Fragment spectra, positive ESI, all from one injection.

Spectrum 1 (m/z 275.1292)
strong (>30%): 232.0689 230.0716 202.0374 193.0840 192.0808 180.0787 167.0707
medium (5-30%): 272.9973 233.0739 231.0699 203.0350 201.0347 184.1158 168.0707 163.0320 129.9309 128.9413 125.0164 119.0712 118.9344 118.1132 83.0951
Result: [M+H]+ of C16H19ClN2; best candidate, uncertain: chlorpheniramine, CN(C)CCC(c1ccc(Cl)cc1)c1ccccn1. Much of the strong signal is not assigned to this ion. RT 207 s.

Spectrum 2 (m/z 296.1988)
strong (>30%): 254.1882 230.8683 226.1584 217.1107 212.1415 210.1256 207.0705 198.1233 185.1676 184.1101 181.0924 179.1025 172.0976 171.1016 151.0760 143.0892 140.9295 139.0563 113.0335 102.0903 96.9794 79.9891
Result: Tentative composition C20H26NO+. This scan alone may not settle the call. Much of the strong signal is not assigned to this ion. RT 231 s.

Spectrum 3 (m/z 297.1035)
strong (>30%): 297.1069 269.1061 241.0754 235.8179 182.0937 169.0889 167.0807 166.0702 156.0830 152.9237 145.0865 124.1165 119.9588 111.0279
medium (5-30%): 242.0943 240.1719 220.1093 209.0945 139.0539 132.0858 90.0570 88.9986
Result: The ion is C17H17N2OS+. Much of the strong signal is not assigned to this ion. RT 220 s.

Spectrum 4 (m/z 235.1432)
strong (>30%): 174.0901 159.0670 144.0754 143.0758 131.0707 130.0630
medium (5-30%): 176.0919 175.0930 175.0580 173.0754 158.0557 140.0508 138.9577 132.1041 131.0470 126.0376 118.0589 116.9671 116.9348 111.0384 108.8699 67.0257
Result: Tentative composition C13H19N2O2+. Much of the strong signal is not assigned to this ion. RT 192 s.

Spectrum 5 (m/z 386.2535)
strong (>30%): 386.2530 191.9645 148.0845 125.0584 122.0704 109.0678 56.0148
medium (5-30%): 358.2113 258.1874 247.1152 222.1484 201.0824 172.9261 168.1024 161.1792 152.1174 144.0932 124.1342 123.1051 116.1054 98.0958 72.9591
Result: Tentative composition C21H32N5O2+. Much of the strong signal is not assigned to this ion. RT 222 s.

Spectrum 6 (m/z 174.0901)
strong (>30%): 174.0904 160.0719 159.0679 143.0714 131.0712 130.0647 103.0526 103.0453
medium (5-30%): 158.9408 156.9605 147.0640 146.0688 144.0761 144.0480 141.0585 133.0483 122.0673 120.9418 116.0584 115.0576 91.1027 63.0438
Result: C11H12NO+; most likely C11H11NO as [M+H]+. No structure assigned. Much of the strong signal is not assigned to this ion. RT 184 s.

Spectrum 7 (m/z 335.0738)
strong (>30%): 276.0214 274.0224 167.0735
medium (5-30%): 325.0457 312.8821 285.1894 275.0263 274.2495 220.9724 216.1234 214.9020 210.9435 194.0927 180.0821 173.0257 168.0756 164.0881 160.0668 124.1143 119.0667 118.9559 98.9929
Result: Tentative composition C16H20BrN2O+. Much of the strong signal is not assigned to this ion. RT 218 s.

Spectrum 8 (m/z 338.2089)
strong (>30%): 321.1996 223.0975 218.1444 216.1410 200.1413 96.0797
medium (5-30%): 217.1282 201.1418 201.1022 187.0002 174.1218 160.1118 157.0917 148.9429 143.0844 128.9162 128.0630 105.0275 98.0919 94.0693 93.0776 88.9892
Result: [M+H]+ of C22H27NO2; best candidate, uncertain: lobeline, CN1C(CC(=O)c2ccccc2)CCCC1CC(O)c1ccccc1. Much of the strong signal is not assigned to this ion. RT 239 s.

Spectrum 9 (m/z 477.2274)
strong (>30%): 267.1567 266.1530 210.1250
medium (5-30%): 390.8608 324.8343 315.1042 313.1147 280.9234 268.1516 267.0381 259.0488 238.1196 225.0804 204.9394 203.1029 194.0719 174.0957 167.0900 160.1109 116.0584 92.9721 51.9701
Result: [M+H]+ of C29H33ClN2O2; best candidate, uncertain: Loperamide, CN(C)C(=O)C(CCN1CCC(O)(c2ccc(Cl)cc2)CC1)(c1ccccc1)c1ccccc1. Class: Benzene and substituted derivatives. (p = 0.61). RT 242 s.
Possible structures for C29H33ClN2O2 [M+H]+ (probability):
  Loperamide, CN(C)C(=O)C(CCN1CCC(O)(c2ccc(Cl)cc2)CC1)(c1ccccc1)c1ccccc1 (0.61)
  CN(C)C(=O)C(CCN1CCC(O)(c2ccccc2Cl)CC1)(c1ccccc1)c1ccccc1 (0.06)
  other (0.33)
Fragment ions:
  92.9721 C2H2ClO2+
  160.1109 C11H14N+
  194.0719 C11H13ClN+
  225.0804 C11H14ClN2O+
  238.1196 C16H16NO+
  266.1530 C18H20NO+

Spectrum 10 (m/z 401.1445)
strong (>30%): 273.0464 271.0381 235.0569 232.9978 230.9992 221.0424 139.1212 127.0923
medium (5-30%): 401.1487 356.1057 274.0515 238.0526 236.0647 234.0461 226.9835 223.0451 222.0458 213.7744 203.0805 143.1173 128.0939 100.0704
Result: The ion is C22H26ClN2OS+. Much of the strong signal is not assigned to this ion. RT 255 s.

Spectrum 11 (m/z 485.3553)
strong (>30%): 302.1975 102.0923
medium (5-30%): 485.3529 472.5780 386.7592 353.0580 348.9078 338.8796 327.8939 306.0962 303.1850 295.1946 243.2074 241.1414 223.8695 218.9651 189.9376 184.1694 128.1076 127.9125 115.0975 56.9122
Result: [M+H]+ of C26H48N2O6; best candidate, uncertain: CC1(C)CC(OC(=O)CCC(=O)OC2CC(C)(C)N(CCO)C(C)(C)C2)CC(C)(C)N1CCO. This scan alone may not settle the call. (p = 0.57). RT 171 s.
Possible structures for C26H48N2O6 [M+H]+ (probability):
  CC1(C)CC(OC(=O)CCC(=O)OC2CC(C)(C)N(CCO)C(C)(C)C2)CC(C)(C)N1CCO (0.57)
  CCON1C(C)(C)CC(OC(=O)CCC(=O)OC2CC(C)(C)N(OCC)C(C)(C)C2)CC1(C)C (0.03)
  other (0.40)
Fragment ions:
  102.0923 C5H12NO+
  128.1076 C7H14NO+
  184.1694 C11H22NO+
  302.1975 C15H28NO5+ (C11H21NO lost)
  485.3529 C26H49N2O6+ precursor

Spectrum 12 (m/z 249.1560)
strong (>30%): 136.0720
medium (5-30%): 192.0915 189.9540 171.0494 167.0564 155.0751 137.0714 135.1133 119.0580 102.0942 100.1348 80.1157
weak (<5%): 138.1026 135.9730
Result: The ion is C12H22N2NaO2+. This scan alone may not settle the call. (p = 0.94). RT 160 s.
Fragment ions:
  119.0580 C5H8N2Na+ (C7H14O2 lost)
  136.0720 C6H11NNaO+ (C6H11NO lost)
  137.0714 C7H9N2O+ (C5H13NaO lost)

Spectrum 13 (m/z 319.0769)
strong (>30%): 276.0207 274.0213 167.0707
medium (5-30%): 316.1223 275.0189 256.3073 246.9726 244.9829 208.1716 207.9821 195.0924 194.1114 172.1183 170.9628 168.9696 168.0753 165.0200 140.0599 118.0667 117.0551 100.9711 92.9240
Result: [M+H]+ of C16H19BrN2; best candidate, uncertain: Brompheniramine, CN(C)CCC(c1ccc(Br)cc1)c1ccccn1. (p = 0.61). RT 189 s.
Possible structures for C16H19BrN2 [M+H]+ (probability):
  Brompheniramine, CN(C)CCC(c1ccc(Br)cc1)c1ccccn1 (0.61)
  other (0.39)
Fragment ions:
  274.0213 C14H13BrN+ (C2H7N lost)
  275.0189 C13H12BrN2+ (C3H8 lost)

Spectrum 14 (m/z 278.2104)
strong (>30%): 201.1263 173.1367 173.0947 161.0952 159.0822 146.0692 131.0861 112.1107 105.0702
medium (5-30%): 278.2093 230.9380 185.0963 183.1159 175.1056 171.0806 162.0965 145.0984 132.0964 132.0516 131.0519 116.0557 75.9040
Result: [M+H]+ of C17H27NO2; best candidate, uncertain: Zenidolol, Cc1ccc(OCC(O)C(C)NC(C)C)c2c1CCC2. Much of the strong signal is not assigned to this ion. RT 243 s.

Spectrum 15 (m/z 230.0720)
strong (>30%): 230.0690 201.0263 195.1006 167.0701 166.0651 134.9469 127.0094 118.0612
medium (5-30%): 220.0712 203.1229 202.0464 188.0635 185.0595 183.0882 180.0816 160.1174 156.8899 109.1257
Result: Tentative composition C14H13ClN+. This scan alone may not settle the call. Much of the strong signal is not assigned to this ion. RT 206 s.

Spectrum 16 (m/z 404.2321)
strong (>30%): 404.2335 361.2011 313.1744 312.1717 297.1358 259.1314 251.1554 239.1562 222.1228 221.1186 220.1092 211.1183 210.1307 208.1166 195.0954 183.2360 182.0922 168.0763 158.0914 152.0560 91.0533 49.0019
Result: [M+H]+ of C25H29N3O2; best candidate, uncertain: metergoline, CN1CC(CNC(=O)OCc2ccccc2)CC2c3cccc4c3c(cn4C)CC21. Class: Quinolines and derivatives. (p = 0.61). RT 258 s.
Possible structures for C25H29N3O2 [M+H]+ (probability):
  metergoline, CN1CC(CNC(=O)OCc2ccccc2)CC2c3cccc4c3c(cn4C)CC21 (0.61)
  CN1CC(C(Cc2ccccc2)OC(N)=O)CC2c3cccc4c3c(cn4C)CC21 (0.04)
  CN1CC(N(C)C(=O)OCc2ccccc2)CC2c3cccc4c3c(cn4C)CC21 (0.03)
  other (0.32)
Fragment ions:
  91.0533 C7H7+
  158.0914 C6H12N3O2+
  168.0763 C7H10N3O2+
  182.0922 C8H12N3O2+
  222.1228 C11H16N3O2+ (C14H14 lost)
  239.1562 C16H19N2+ (C9H11NO2 lost)
  251.1554 C17H19N2+ (C8H11NO2 lost)
  404.2335 C25H30N3O2+ precursor

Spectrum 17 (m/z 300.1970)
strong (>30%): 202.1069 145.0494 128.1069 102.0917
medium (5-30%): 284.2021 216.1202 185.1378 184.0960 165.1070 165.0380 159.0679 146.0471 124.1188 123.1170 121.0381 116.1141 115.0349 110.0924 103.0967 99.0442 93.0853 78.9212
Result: Likely magnesium adduct ion: MgC12H31NO4Na+. (p = 0.56). RT 187 s.

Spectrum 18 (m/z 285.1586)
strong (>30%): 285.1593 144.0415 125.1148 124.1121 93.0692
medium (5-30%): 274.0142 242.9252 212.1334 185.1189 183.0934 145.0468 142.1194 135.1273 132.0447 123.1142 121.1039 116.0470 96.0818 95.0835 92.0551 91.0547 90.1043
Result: [M+H]+ of C17H20N2O2; a weak lead is tropisetron, CN1C2CCC1CC(OC(=O)c1c[nH]c3ccccc13)C2 or something close to it. RT 208 s.

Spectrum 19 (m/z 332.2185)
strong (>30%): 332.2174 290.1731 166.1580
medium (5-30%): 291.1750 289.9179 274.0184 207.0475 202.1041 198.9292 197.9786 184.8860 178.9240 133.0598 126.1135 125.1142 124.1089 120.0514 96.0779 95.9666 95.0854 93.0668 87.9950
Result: C20H30NO3+; most likely C20H30NO3 as [M]+. No structure assigned. RT 193 s.

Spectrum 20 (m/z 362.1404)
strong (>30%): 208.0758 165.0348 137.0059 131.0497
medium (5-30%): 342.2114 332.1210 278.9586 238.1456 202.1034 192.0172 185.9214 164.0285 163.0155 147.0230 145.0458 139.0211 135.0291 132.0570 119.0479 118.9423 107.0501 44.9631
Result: Likely Benoxathian, COc1cccc(OC)c1OCCNCC1CSc2ccccc2O1 (C19H23NO4S, [M+H]+). (p = 0.83). RT 252 s.
Possible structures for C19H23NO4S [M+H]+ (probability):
  Benoxathian, COc1cccc(OC)c1OCCNCC1CSc2ccccc2O1 (0.83)
  other (0.17)
Fragment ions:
  107.0501 C7H7O+
  119.0479 C8H7O+
  131.0497 C9H7O+
  137.0059 C7H5OS+
  139.0211 C7H7OS+
  208.0758 C14H10NO+ (C5H14O3S lost)
  238.1456 C13H20NO3+ (C6H4OS lost)

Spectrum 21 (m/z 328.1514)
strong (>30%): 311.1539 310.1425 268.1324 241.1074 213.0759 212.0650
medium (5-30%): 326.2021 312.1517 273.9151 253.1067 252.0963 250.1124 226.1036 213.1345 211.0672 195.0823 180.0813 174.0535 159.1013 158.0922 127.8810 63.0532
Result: [M+H]+ of C19H21NO4; best candidate, uncertain: Naloxone, C=CCN1CCC23c4c5ccc(O)c4OC2C(=O)CCC3(O)C1C5. (p = 0.57). RT 172 s.
Possible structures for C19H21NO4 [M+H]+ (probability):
  Naloxone, C=CCN1CCC23c4c5ccc(O)c4OC2C(=O)CCC3(O)C1C5 (0.57)
  other (0.43)
Fragment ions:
  159.1013 C8H15O3+ (C11H7NO lost)
  174.0535 C10H8NO2+ (C9H14O2 lost)
  180.0813 C13H10N+ (C6H12O4 lost)
  268.1324 C17H18NO2+ (C2H4O2 lost)
  310.1425 C19H20NO3+ (H2O lost)

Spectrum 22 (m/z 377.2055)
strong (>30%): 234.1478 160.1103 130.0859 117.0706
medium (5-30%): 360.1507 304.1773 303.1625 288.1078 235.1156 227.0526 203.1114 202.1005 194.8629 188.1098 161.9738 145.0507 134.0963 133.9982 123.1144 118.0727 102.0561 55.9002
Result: [M+H]+ of C20H28N2O5; a weak lead is Enalapril, CCOC(=O)C(CCc1ccccc1)NC(C)C(=O)N1CCCC1C(=O)O or something close to it. Class: Carboxylic acids and derivatives. (p = 0.57). RT 228 s.
Possible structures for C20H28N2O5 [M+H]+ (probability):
  Enalapril, CCOC(=O)C(CCc1ccccc1)NC(C)C(=O)N1CCCC1C(=O)O (0.57)
  CCOC(=O)C(CCc1ccccc1)NC(C)C(=O)N1CCCC1OC=O (0.06)
  other (0.37)
Fragment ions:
  102.0561 C4H8NO2+
  117.0706 C9H9+
  130.0859 C6H12NO2+
  134.0963 C9H12N+
  145.0507 C6H9O4+
  160.1103 C11H14N+
  234.1478 C14H20NO2+ (C6H9NO3 lost)

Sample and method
Mass spectrometer: maXis
Run type: standard
Dose: 10 µM
Extract: methanol
Data set: NIH Pharmacologically Active Library
Accession: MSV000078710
